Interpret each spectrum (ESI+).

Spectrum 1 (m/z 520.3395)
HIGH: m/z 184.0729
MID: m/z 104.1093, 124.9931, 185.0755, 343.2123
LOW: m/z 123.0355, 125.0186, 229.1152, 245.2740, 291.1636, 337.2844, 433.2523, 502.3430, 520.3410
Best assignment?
Likely the lipid LPC 18:2 (C26H50NO7P, [M+H]+). tR 5.9 min.
Annotated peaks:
  184.0729 C5H15NO4P+
  337.2844 C18H42O3P+
  520.3410 C26H51NO7P+ (precursor)

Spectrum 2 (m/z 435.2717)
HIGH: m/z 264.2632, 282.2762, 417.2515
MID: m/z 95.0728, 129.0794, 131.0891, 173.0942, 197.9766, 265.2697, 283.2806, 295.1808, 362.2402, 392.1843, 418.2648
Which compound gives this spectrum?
No formula scored well. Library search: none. tR 5.8 min.

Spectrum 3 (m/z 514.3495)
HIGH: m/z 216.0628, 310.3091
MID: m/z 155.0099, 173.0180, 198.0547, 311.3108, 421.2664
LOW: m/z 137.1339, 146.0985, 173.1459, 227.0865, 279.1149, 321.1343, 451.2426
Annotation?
Ion formula probably C24H53NO8P+. This ion alone may not settle the call. tR 6.1 min.
Annotated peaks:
  137.1339 C10H17+
  155.0099 C3H8O5P+
  216.0628 C5H15NO6P+
  310.3091 C20H40NO+

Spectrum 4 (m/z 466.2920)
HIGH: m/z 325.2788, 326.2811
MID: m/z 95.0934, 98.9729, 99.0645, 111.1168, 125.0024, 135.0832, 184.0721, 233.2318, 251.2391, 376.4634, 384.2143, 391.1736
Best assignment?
Ion formula probably C22H45NO7P+. Much of the strong signal is not assigned to this ion. tR 5.8 min.

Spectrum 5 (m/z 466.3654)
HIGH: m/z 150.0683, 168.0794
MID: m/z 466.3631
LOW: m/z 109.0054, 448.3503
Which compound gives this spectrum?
Ion formula probably C24H53NO5P+. tR 6.2 min.
Annotated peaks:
  109.0054 C2H6O3P+
  168.0794 C5H15NO3P+
  466.3631 C24H53NO5P+ (precursor)

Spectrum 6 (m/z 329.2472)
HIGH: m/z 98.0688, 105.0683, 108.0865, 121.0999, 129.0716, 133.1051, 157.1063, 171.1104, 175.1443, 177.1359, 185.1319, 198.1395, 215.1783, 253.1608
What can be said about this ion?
Ion formula probably C22H33O2+. Much of the strong signal is not assigned to this ion. tR 6.1 min.

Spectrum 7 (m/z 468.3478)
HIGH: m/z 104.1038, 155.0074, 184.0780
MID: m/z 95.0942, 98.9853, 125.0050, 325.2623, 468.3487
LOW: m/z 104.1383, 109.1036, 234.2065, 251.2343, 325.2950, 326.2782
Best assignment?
No formula scored well. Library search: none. tR 5.9 min.

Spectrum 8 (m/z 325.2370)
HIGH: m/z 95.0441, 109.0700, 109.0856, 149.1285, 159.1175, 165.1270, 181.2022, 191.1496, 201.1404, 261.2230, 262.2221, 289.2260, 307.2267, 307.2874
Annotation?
Ion formula probably C19H33O4+. Much of the strong signal is not assigned to this ion. tR 5.9 min.

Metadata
Organism: Oculina patagonica
Acquired on: maXis
Treatment: coral with the two vibrios in the same membrane
Setting: 28 °C
Method: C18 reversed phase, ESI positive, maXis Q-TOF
Material: coral tissue
Project: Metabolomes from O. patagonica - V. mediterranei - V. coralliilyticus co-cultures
Tags: Coral, vibrio, Coral bleaching
MassIVE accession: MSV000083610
